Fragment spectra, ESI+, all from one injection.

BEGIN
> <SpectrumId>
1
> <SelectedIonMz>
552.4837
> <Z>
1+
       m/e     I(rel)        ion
   83.0857          4   C6H11+
   85.1014         17   C6H13+
   89.0599        100
   97.1013          8   C7H13+
  133.0860         56
  177.1124         18
  283.1749         15 C12H27O7+
  341.3420          6
  535.4573         20 C30H63O7+ loss of NH3
END
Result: Tentatively CCCCCCCCCCCCCCCCCCOCCOCCOCCOCCOCCOCCO or a related isomer (C30H62O7, [M+NH4]+). Likely class: Organooxygen compounds. It comes off at 6.3 min.
Structure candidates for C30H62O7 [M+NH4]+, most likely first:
- CCCCCCCCCCCCCCCCCCOCCOCCOCCOCCOCCOCCO (0.65)
- none of these (0.35)

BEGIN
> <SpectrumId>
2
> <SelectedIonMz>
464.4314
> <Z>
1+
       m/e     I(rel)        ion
   85.1014         16   C6H13+
   89.0598        100
   97.1013          4   C7H13+
  107.0704          6 C4H11O3+
  133.0860         44
  151.0966          6 C6H15O4+
  177.1123         10
  195.1228         39 C8H19O5+
  447.4044         39 C26H55O5+ loss of NH3
END
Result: Tentatively 2-[2-[2-(2-octadecoxyethoxy)ethoxy]ethoxy]ethanol, CCCCCCCCCCCCCCCCCCOCCOCCOCCOCCO or a related isomer (C26H54O5, [M+NH4]+). It comes off at 6.3 min.
Structure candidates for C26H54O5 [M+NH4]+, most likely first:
- 2-[2-[2-(2-octadecoxyethoxy)ethoxy]ethoxy]ethanol, CCCCCCCCCCCCCCCCCCOCCOCCOCCOCCO (0.69)
- none of these (0.31)

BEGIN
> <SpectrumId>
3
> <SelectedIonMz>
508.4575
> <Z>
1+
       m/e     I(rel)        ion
   85.1014         17   C6H13+
   89.0598        100
   97.1012          6   C7H13+
  133.0860         58
  151.0965          4 C6H15O4+
  177.1122         13
  239.1491         24 C10H23O6+
  491.4308         31 C28H59O6+ loss of NH3
END
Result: Tentatively 2-[2-[2-[2-(2-octadecoxyethoxy)ethoxy]ethoxy]ethoxy]ethanol, CCCCCCCCCCCCCCCCCCOCCOCCOCCOCCOCCO or a related isomer (C28H58O6, [M+NH4]+). Likely class: Organooxygen compounds. It comes off at 6.3 min.
Structure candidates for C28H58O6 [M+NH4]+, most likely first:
- 2-[2-[2-[2-(2-octadecoxyethoxy)ethoxy]ethoxy]ethoxy]ethanol, CCCCCCCCCCCCCCCCCCOCCOCCOCCOCCOCCO (0.60)
- none of these (0.40)

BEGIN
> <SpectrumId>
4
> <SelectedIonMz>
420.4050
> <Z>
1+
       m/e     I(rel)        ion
   85.1014         15   C6H13+
   89.0598        100
  107.0704          6 C4H11O3+
  133.0860         27
  151.0967         69 C6H15O4+
  403.3785         16 C24H51O4+ loss of NH3
END
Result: Tentatively 2-[2-(2-octadecoxyethoxy)ethoxy]ethanol, CCCCCCCCCCCCCCCCCCOCCOCCOCCO or a related isomer (C24H50O4, [M+NH4]+). Likely class: Organooxygen compounds. It comes off at 6.3 min.
Structure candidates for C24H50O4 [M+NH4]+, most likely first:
- 2-[2-(2-octadecoxyethoxy)ethoxy]ethanol, CCCCCCCCCCCCCCCCCCOCCOCCOCCO (0.66)
- CC(C)CCCCCCCCCCCCCCCOCCOCCOCCO (in silico) (0.03)
- none of these (0.31)

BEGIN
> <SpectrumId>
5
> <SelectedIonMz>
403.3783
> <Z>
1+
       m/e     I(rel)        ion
   83.0859          4   C6H11+
   85.1013         24   C6H13+
   89.0598        100
   97.1014          5   C7H13+
  107.0704          5 C4H11O3+
  133.0860         21
  151.0967         43 C6H15O4+
  358.3227          5
END
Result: Tentatively 2-[2-(2-octadecoxyethoxy)ethoxy]ethanol, CCCCCCCCCCCCCCCCCCOCCOCCOCCO or a related isomer (C24H50O4, [M+H]+). Likely class: Organooxygen compounds. It comes off at 6.3 min.
Structure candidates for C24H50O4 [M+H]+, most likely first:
- 2-[2-(2-octadecoxyethoxy)ethoxy]ethanol, CCCCCCCCCCCCCCCCCCOCCOCCOCCO (0.59)
- CC(C)CCCCCCCCCCCCCCCOCCOCCOCCO (in silico) (0.04)
- none of these (0.37)

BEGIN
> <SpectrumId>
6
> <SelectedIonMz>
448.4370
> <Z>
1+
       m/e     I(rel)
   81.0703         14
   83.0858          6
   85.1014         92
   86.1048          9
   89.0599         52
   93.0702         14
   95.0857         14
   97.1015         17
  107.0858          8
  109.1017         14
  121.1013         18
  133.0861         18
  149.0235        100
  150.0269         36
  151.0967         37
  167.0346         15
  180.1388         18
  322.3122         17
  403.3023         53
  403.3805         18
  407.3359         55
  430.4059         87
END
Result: Precursor loses C2H7N to 403.3805. Low-mass fragments fit 121.1013 C9H13+, 109.1017 C8H13+, 107.0858 C8H11+, 97.1015 C7H13+, 95.0857 C7H11+, 93.0702 C7H9+, 89.0599 C4H9O2+, 85.1014 C6H13+, 83.0858 C6H11+, 81.0703 C6H9+. It comes off at 6.3 min.

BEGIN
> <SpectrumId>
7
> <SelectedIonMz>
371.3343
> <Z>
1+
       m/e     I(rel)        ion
   77.0057          2  C2H5OS+
   81.0702          4    C6H9+
   83.0857         12   C6H11+
   85.1014          5   C6H13+
   87.0264          5   C4H7S+
   91.0211          2  C3H7OS+
   95.0857          4   C7H11+
   97.1013         12   C7H13+
  101.0419          2   C5H9S+
  105.0367          2  C4H9OS+
  109.1013          2   C8H13+
  111.1170          5   C8H15+
  114.0918          3
  115.0948          2
  125.1325          2   C9H17+
  161.0995          1 C8H17OS+
  201.9614         10
  202.9643          7
  268.2919          1
  298.3006          2
  353.3228          2 C23H45S+ loss of H2O
  371.3346        100 precursor
END
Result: Tentative composition C23H47OS+. It comes off at 6.3 min.

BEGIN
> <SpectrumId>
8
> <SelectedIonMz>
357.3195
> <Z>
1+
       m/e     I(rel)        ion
   77.0059          4  C2H5OS+
   81.0701          4    C6H9+
   83.0857         13   C6H11+
   85.1014          4   C6H13+
   87.0265          7   C4H7S+
   91.0212          2  C3H7OS+
   95.0856          4   C7H11+
   97.1013         11   C7H13+
  101.0421          2   C5H9S+
  105.0368          1  C4H9OS+
  109.1016          2   C8H13+
  111.1170          5   C8H15+
  115.0580          1  C6H11S+
  123.1167          1   C9H15+
  125.1321          1   C9H17+
  147.0838          1 C7H15OS+
  175.1151          1 C9H19OS+
  189.1312          1 C10H21OS+
  259.2090          1 C15H31OS+ loss of C7H14
  273.2242          1 C16H33OS+ loss of C6H12
  339.3083          2 C22H43S+ loss of H2O
  357.3191        100 precursor
END
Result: Tentative composition C22H45OS+. It comes off at 6.3 min.

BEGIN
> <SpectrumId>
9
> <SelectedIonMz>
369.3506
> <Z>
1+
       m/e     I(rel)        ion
   81.0701          7    C6H9+
   83.0858          8   C6H11+
   84.0810         14  C5H10N+
   86.0602         10  C4H8NO+
   95.0856          9   C7H11+
   97.1014          8   C7H13+
   98.0966          6  C6H12N+
   99.0917         11 C5H11N2+
  100.0758         51 C5H10NO+
  114.0915        100 C6H12NO+
  199.9657         60
  200.9686         40
  252.2686         45 C17H34N+
  254.2847          8 C17H36N+
  266.2841         51 C18H36N+
  278.2837          7 C19H36N+ loss of C3H9NO2
  280.2996         34 C19H38N+ loss of C3H7NO2
  284.2945         35 C18H38NO+ loss of C4H7NO
  296.2944         70 C19H38NO+ loss of C3H7NO
  309.3260         30 C20H41N2+ loss of C2H4O2
  351.3382          6 C22H43N2O+ loss of H2O
  369.3478         50 precursor
END
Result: Tentative composition C22H45N2O2+. It comes off at 6.3 min.

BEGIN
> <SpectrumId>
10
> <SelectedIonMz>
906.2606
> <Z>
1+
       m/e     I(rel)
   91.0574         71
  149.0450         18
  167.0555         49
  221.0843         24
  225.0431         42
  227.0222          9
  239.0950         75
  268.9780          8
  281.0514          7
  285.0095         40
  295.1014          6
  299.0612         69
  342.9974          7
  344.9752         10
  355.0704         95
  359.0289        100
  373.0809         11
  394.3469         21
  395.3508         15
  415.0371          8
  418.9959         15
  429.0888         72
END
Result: Likely siloxane background ion. It comes off at 6.3 min.

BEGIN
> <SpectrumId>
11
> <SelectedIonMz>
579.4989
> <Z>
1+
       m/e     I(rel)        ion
   81.0701         57    C6H9+
   83.0857         88   C6H11+
   95.0856         65   C7H11+
   97.1013        100   C7H13+
  107.0856         20   C8H11+
  109.1012         44   C8H13+
  111.1169         63   C8H15+
  119.0856         23   C9H11+
  121.1013         31   C9H13+
  123.1167         30   C9H15+
  133.1013         33  C10H13+
  135.1168         29  C10H15+
  147.1171         35  C11H15+
  149.1326         32  C11H17+
  161.1327         34  C12H17+
  163.1483         23  C12H19+
  165.1275         28 C11H17O+
  175.1484         32  C13H19+
  179.1426         22 C12H19O+
  193.1588         22 C13H21O+
  245.2263         93  C18H29+
  263.2370         86 C18H31O+
END
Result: Tentative composition C36H67O5+. It comes off at 6.4 min.
Structure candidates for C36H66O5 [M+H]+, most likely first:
- CCCCCCC(O)CC=CCCCCCCCC(=O)OC(CC=CCCCCCCCC(=O)O)CCCCCC (0.16)
- CCCCCCC(O)CC=CCCCCCCCC(=O)OC(=O)CCCCCCCC=CCC(O)CCCCCC (0.07)
- CCCCCCC(CC=CCCCCCCCC(=O)O)OC(CC=CCCCCCCCC(=O)O)CCCCCC (0.05)
- 10-[(Z)-10-hydroxyoctadec-12-enoyl]oxyoctadec-12-enoic acid, CCCCCC=CCC(O)CCCCCCCCC(=O)OC(CC=CCCCCC)CCCCCCCCC(=O)O (0.03)
- none of these (0.69)

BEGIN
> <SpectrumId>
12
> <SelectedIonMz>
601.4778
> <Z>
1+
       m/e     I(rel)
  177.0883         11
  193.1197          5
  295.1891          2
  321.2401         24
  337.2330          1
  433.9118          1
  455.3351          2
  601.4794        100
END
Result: Candidate ion formulas, none certain: C33H65N2O7+ (94% of fragment height). It comes off at 6.4 min.

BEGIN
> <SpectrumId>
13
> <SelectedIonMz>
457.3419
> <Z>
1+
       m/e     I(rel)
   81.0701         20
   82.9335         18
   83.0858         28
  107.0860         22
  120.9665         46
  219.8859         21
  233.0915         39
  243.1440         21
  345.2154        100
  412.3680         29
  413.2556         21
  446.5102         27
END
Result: Low-mass fragments fit 107.0860 C8H11+, 83.0858 C6H11+, 81.0701 C6H9+. It comes off at 6.4 min.

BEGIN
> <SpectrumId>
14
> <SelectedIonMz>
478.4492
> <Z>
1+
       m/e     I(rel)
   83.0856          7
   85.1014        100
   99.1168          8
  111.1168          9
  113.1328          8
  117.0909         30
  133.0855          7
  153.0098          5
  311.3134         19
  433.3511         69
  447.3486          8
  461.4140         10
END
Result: Low-mass fragments fit 113.1328 C8H17+, 111.1168 C8H15+, 99.1168 C7H15+, 85.1014 C6H13+, 83.0856 C6H11+. It comes off at 6.5 min.

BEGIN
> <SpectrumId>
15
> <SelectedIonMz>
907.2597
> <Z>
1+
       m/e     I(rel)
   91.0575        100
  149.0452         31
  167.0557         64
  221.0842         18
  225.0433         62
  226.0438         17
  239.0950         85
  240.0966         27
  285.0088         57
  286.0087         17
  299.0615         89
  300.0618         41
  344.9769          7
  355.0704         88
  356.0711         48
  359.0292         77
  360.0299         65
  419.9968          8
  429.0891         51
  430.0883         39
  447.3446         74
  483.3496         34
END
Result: Likely siloxane background ion. It comes off at 6.5 min.

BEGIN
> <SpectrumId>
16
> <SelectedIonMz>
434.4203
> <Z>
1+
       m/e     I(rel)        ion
   83.0855         10   C6H11+
   85.1014        100   C6H13+
   97.1012         13   C7H13+
   99.1167         18   C7H15+
  111.1162          8   C8H15+
  117.0911         23 C6H13O2+
  225.2566          8  C16H33+
  283.2971          8
  341.3392         10
  393.3191         14
  419.3506         20
END
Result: Tentatively 1-[1-(1-hexadecoxypropan-2-yloxy)propan-2-yloxy]propan-2-ol, CCCCCCCCCCCCCCCCOCC(C)OCC(C)OCC(C)O or a related isomer (C25H52O4, [M+NH4]+). It comes off at 6.5 min.
Structure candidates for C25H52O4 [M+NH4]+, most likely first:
- 1-[1-(1-hexadecoxypropan-2-yloxy)propan-2-yloxy]propan-2-ol, CCCCCCCCCCCCCCCCOCC(C)OCC(C)OCC(C)O (0.40)
- 2-[2-(2-hexadecoxypropoxy)propoxy]propan-1-ol, CCCCCCCCCCCCCCCCOC(C)COC(C)COC(C)CO (0.06)
- none of these (0.54)

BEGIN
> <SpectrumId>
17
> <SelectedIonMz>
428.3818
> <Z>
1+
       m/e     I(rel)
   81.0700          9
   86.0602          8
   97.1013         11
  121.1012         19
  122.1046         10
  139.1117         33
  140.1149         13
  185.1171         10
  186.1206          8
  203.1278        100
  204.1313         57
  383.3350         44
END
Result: Ion C26H51O4+, likely [M+H]+ of C26H50O4; structure open. What was isolated is the M+1 isotope of that ion. It comes off at 6.5 min.

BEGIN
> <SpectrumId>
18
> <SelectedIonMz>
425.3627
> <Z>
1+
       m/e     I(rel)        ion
   81.0701         50    C6H9+
   85.1014         73   C6H13+
  109.0649         23   C7H9O+
  127.0755         24 C7H11O2+
  127.1482          6   C9H19+
  155.0704        100 C8H11O3+
  173.0809          5 C8H13O4+
END
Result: Likely DINCH, CC(C)CCCCCCOC(=O)C1CCCCC1C(=O)OCCCCCCC(C)C (C26H48O4, [M+H]+). It comes off at 6.6 min.
Structure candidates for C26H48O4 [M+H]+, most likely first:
- DINCH, CC(C)CCCCCCOC(=O)C1CCCCC1C(=O)OCCCCCCC(C)C (0.82)
- dinonyl cyclohexane-1,2-dicarboxylate, CCCCCCCCCOC(=O)C1CCCCC1C(=O)OCCCCCCCCC (0.04)
- none of these (0.14)

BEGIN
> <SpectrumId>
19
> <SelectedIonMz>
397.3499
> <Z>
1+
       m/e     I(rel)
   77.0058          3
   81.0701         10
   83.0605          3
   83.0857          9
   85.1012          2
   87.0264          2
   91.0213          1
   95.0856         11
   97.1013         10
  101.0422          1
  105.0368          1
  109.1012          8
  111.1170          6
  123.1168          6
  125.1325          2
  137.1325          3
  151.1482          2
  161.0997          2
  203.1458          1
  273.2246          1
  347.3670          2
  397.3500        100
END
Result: Low-mass fragments fit 151.1482 C11H19+, 137.1325 C10H17+, 125.1325 C9H17+, 123.1168 C9H15+, 111.1170 C8H15+, 109.1012 C8H13+, 97.1013 C7H13+, 95.0856 C7H11+, 85.1012 C6H13+, 83.0857 C6H11+, 83.0605 C4H7N2+, 81.0701 C6H9+. Candidate ion formulas, none certain: C25H49OS+ (96% of fragment height). It comes off at 6.6 min.

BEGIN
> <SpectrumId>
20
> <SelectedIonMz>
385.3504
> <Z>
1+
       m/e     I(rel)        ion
   77.0057          2  C2H5OS+
   81.0701          4    C6H9+
   83.0857         11   C6H11+
   85.1014          6   C6H13+
   87.0264          4   C4H7S+
   91.0211          1  C3H7OS+
   95.0855          3   C7H11+
   97.1013         11   C7H13+
  101.0422          2   C5H9S+
  105.0370          2  C4H9OS+
  109.1015          2   C8H13+
  111.1170          5   C8H15+
  115.0576          2  C6H11S+
  119.0529          1 C5H11OS+
  123.1169          1   C9H15+
  125.1325          1   C9H17+
  175.1155          1 C9H19OS+
  203.1470          2 C11H23OS+
  245.1935          1 C14H29OS+
  273.2244          1 C16H33OS+
  367.3412          2 C24H47S+ loss of H2O
  385.3506        100 precursor
END
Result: Tentative composition C24H49OS+. It comes off at 6.6 min.

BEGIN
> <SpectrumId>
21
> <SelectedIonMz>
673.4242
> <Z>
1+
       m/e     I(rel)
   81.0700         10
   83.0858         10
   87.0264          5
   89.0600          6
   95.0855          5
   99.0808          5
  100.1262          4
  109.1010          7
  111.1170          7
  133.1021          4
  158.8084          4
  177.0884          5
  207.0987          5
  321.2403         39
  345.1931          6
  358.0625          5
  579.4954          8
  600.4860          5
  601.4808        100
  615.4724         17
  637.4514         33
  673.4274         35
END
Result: Low-mass fragments fit 111.1170 C8H15+, 109.1010 C8H13+, 99.0808 C6H11O+, 89.0600 C4H9O2+, 83.0858 C6H11+, 81.0700 C6H9+. It comes off at 6.6 min.

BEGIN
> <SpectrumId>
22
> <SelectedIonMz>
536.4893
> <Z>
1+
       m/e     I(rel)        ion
   83.0856          7   C6H11+
   85.1013        100   C6H13+
   89.0598         21
   95.0852          4   C7H11+
   97.1013         20   C7H13+
   99.1170          8   C7H15+
  103.0754          7 C5H11O2+
  111.1167          5   C8H15+
  113.1321          6   C8H17+
  117.0913         26 C6H13O2+
  125.1323          4   C9H17+
  127.1480          7   C9H19+
  133.0863         17
  141.1642          6  C10H21+
  209.1388          4 C9H21O5+
  274.7208          4
  283.2985          8 C19H39O+
  299.0604         18
  314.3543          4
  341.3402          7
  447.3486          5
  519.4601          8 C30H63O6+ loss of NH3
END
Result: Ion C30H66NO6+, likely [M+NH4]+ of C30H62O6; structure open. This scan alone may not settle the call. It comes off at 6.6 min.
Structure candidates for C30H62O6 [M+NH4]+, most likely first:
- CCCCCCCCCCOCCOCCOCCOCCOCCOCCCCCCCCCC (0.18)
- CCCCCCCCCCCCCCCCCCCCOCCOCCOCCOCCOCCO (in silico) (0.07)
- none of these (0.75)

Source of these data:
Sample origin: Amycolatopsis
Instrument: Q-Exactive
Study design: Non-targeted MS/MS profiling of extracts from Amycolatopsis cell cultures, with blank runs included.
Preparation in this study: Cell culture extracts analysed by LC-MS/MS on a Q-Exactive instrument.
Sample metadata: method: Q-Exactive LC-MS/MS; material: cell culture extract
Title: Amycolatopsis Extracts
